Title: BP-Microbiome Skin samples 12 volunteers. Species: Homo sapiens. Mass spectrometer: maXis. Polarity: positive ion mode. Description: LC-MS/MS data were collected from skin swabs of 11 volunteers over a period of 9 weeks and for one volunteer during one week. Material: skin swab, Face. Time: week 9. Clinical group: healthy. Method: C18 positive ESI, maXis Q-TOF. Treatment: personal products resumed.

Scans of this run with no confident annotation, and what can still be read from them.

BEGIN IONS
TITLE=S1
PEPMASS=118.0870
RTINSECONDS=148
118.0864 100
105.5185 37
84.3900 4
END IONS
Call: Tentative composition C5H12NO2+. This scan alone may not settle the call.

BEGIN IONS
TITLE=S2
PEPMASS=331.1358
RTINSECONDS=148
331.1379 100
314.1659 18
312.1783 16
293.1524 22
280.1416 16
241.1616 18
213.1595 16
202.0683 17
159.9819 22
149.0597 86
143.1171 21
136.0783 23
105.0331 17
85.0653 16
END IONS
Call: Formula: undetermined. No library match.

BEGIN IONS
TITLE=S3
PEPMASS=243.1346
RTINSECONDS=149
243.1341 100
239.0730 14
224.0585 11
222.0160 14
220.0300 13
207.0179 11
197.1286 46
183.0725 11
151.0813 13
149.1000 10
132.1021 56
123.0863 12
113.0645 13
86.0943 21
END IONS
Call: Tentative composition C11H19N2O4+.

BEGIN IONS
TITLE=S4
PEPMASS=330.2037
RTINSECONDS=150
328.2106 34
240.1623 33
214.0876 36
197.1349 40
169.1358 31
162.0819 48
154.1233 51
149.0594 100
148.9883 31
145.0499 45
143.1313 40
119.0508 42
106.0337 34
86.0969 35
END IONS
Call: Tentative composition C15H28N3O5+. The call may need more than this one scan.

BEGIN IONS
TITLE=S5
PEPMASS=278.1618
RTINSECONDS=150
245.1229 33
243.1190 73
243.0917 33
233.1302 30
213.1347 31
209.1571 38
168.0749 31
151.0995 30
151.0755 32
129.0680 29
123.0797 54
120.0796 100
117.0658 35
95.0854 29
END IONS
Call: Small ions: 95.0854 C7H11+. Formula: undetermined. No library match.

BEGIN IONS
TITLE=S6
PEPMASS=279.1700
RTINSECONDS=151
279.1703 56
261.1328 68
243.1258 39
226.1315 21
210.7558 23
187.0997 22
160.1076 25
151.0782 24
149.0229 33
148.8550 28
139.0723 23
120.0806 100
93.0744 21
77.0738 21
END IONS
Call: Tentative composition C15H23N2O3+. This scan alone may not settle the call.

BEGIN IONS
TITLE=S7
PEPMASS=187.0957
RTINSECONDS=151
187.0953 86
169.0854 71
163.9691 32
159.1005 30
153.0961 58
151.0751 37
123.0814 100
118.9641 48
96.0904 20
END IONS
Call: Likely formula C9H14O4 ([M+H]+, ion C9H15O4+). This scan alone may not settle the call. Confidence 0.76.
Fragment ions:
- 123.0814 C8H11O+ loss of CH2O2 + H2O
- 151.0751 C9H11O2+ loss of 2 H2O
- 159.1005 C8H15O3+ loss of CO
- 169.0854 C9H13O3+ loss of H2O
- 187.0953 precursor

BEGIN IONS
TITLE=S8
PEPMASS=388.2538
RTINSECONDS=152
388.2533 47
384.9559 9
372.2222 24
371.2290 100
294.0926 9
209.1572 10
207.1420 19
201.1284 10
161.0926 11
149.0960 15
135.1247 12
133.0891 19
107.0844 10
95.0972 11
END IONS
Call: Tentative composition C16H38NO9+. This scan alone may not settle the call. Confidence 0.74.
Fragment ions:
- 107.0844 C8H11+
- 149.0960 C10H13O+
- 201.1284 C14H17O+
- 371.2290 C16H35O9+ loss of NH3
- 372.2222 C15H34NO9+ loss of CH4
- 388.2533 precursor

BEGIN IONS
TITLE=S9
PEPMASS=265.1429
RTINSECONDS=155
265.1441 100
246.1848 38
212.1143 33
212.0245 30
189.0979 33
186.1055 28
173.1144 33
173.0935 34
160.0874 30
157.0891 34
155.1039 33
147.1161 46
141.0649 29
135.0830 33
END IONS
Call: Tentative composition C15H21O4+. Some main peaks are unassigned, so the spectrum may be mixed.

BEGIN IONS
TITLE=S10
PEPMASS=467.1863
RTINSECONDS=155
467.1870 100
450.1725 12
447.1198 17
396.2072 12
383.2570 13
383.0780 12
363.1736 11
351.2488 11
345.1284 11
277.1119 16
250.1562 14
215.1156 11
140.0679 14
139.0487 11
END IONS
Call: Tentative composition C21H32NaO10+. Another ion of the same compound would help confirm this.

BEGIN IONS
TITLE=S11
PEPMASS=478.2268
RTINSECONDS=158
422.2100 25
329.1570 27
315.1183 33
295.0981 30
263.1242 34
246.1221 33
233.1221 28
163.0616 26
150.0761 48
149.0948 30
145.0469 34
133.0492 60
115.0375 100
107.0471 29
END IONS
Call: Tentative composition C21H36NO11+.

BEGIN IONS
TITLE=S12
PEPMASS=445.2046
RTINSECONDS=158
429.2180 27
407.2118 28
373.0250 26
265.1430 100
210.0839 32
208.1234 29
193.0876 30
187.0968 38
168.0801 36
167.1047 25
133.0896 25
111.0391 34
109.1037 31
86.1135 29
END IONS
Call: The ion is C21H33O10+. This scan alone may not settle the call. Some main peaks are unassigned, so the spectrum may be mixed.

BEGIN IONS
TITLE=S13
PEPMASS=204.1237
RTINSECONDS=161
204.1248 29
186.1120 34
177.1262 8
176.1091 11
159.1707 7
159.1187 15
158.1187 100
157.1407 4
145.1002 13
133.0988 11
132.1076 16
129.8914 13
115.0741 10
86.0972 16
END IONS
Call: The ion is C9H18NO4+. Likely class: Carboxylic acids and derivatives. This scan alone may not settle the call. Confidence 0.97.
Fragment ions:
- 86.0972 C5H12N+
- 115.0741 C6H11O2+ loss of C3H7NO2
- 158.1187 C8H16NO2+ loss of CH2O2
- 186.1120 C9H16NO3+ loss of H2O
- 204.1248 precursor

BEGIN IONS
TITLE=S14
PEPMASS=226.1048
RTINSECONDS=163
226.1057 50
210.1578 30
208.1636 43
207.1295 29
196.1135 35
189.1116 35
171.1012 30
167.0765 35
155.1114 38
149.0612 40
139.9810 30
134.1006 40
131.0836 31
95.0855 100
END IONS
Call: The ion is C9H17NNaO4+. Another ion of the same compound would help confirm this. Some main peaks are unassigned, so the spectrum may be mixed.

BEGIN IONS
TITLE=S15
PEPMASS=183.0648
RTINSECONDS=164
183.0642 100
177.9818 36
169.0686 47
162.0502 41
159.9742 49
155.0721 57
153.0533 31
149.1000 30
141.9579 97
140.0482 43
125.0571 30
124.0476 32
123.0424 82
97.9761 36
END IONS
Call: The ion is C9H11O4+. This scan alone may not settle the call. Some main peaks are unassigned, so the spectrum may be mixed.

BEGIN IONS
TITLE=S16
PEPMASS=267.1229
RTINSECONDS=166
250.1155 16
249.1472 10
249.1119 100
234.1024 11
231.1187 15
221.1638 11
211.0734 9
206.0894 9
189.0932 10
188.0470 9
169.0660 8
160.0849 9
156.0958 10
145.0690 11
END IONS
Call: Tentative composition C14H19O5+. Confidence 0.81.
Fragment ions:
- 169.0660 C12H9O+ loss of C2H10O4
- 249.1119 C14H17O4+ loss of H2O

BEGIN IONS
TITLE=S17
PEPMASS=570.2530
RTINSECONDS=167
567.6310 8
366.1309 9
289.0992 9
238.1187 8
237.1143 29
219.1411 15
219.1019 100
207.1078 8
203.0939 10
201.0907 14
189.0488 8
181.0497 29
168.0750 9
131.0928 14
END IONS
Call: The ion is C27H40NO12+. This scan alone may not settle the call. Confidence 0.92.
Fragment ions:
- 181.0497 C9H9O4+
- 201.0907 C13H13O2+
- 219.1019 C13H15O3+
- 289.0992 C23H13+

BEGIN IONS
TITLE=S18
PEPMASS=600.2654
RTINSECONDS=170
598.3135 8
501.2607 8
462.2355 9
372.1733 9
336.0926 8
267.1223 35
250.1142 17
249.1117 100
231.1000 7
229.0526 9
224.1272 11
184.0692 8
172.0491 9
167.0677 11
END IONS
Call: Likely formula C28H38O13 ([M+NH4]+, ion C28H42NO13+). Likely class: Lignan glycosides. Confidence 0.98.
Fragment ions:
- 224.1272 C12H18NO3+
- 231.1000 C14H15O3+
- 249.1117 C14H17O4+
- 267.1223 C14H19O5+
- 336.0926 C12H18NO10+
- 462.2355 C21H36NO10+
Possible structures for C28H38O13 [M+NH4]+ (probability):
- Lyoniresinol 9'-glucoside, COc1cc(C2c3c(cc(OC)c(O)c3OC)CC(CO)C2COC2OC(CO)C(O)C(O)C2O)cc(OC)c1O 24%
- COc1cc(C2c3cc(OC)c(OC4OC(CO)C(O)C(O)C4O)c(OC)c3CC(CO)C2CO)cc(OC)c1O 7%
- 5,5'-Dimethoxylariciresinol 4-O-glucoside, COc1cc(CC2COC(c3cc(OC)c(OC4OC(CO)C(O)C(O)C4O)c(OC)c3)C2CO)cc(OC)c1O 6%
- COc1cc(C2c3cc(OC)c(OC)c(O)c3CC(CO)C2CO)cc(OC)c1OC1OC(CO)C(O)C(O)C1O 5%
- COc1cc(C2c3c(cc(OC)c(OC4OC(CO)C(O)C(O)C4O)c3OC)CC(CO)C2CO)cc(OC)c1O 5%
- something else 53%

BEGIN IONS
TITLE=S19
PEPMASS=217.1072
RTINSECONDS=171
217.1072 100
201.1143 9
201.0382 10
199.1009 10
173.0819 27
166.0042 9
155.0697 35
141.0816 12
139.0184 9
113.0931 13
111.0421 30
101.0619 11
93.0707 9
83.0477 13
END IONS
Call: Tentative composition C10H17O5+.

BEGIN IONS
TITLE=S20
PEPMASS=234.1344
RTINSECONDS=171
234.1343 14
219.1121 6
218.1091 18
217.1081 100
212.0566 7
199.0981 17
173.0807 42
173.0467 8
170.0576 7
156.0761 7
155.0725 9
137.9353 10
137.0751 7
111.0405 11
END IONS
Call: The ion is C10H20NO5+. This scan alone may not settle the call. Confidence 0.97.
Fragment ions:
- 173.0807 C8H13O4+ loss of C2H7NO
- 199.0981 C10H15O4+ loss of H2O + NH3
- 217.1081 C10H17O5+ loss of NH3
- 234.1343 precursor

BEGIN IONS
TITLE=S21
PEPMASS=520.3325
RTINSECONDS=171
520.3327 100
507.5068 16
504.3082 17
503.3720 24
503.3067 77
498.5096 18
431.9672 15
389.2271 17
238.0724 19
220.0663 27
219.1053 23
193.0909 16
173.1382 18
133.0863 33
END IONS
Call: The ion is C22H50NO12+. This scan alone may not settle the call.

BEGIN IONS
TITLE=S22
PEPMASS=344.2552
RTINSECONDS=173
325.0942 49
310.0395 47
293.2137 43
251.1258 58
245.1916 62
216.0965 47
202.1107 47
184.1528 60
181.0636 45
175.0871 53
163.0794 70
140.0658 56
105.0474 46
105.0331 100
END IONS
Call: Tentative composition C17H34N3O4+. The call may need more than this one scan. Some main peaks are unassigned, so the spectrum may be mixed.

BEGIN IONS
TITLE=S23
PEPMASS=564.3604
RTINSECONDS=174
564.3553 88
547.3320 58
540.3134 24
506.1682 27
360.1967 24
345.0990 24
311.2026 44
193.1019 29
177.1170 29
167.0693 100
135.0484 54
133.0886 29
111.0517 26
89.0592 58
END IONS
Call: Tentative composition C24H54NO13+. This scan alone may not settle the call.

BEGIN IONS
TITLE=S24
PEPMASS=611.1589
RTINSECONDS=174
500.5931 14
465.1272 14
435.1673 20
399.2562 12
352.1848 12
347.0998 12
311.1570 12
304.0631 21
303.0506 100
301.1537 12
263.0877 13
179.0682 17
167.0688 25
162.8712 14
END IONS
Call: Tentative composition C27H31O16+. Likely class: Flavonoids. Confidence 0.80.
Fragment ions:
- 167.0688 C9H11O3+
- 303.0506 C15H11O7+
- 347.0998 C14H19O10+
- 435.1673 C22H27O9+
- 465.1272 C18H25O14+

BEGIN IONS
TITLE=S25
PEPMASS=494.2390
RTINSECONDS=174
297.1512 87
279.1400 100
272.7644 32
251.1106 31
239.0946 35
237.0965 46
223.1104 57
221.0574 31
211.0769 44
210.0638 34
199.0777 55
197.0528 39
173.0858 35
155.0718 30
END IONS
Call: Tentative composition C25H36NO9+. This scan alone may not settle the call. Confidence 0.79.
Fragment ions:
- 211.0769 C14H11O2+
- 221.0574 C15H9O2+
- 223.1104 C16H15O+
- 237.0965 C9H17O7+
- 251.1106 C10H19O7+

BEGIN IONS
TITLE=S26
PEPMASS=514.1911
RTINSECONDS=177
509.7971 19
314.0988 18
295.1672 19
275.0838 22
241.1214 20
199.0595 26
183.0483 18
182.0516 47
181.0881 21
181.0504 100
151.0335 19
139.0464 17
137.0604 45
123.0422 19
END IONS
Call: Tentative composition C23H32NO12+. Confidence 0.59.
Fragment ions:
- 137.0604 C8H9O2+
- 181.0504 C9H9O4+
- 183.0483 C5H11O7+
- 199.0595 C9H11O5+
- 241.1214 C16H17O2+
- 295.1672 C20H23O2+

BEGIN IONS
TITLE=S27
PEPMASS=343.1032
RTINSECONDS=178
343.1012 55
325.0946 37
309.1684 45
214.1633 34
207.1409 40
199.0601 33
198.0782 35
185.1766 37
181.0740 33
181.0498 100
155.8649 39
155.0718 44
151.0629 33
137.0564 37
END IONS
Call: Tentative composition C15H19O9+. This scan alone may not settle the call. Some main peaks are unassigned, so the spectrum may be mixed.

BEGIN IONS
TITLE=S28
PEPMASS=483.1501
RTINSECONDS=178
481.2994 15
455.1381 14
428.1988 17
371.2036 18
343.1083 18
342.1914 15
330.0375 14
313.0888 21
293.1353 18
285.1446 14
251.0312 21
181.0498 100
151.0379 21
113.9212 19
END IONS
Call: The ion is C22H27O12+. This scan alone may not settle the call. Some main peaks are unassigned, so the spectrum may be mixed.

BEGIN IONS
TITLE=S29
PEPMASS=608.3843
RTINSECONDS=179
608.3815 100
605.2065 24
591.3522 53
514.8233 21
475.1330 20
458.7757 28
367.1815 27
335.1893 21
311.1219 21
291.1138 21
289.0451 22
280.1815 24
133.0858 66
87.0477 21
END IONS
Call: The ion is C26H58NO14+. This scan alone may not settle the call.
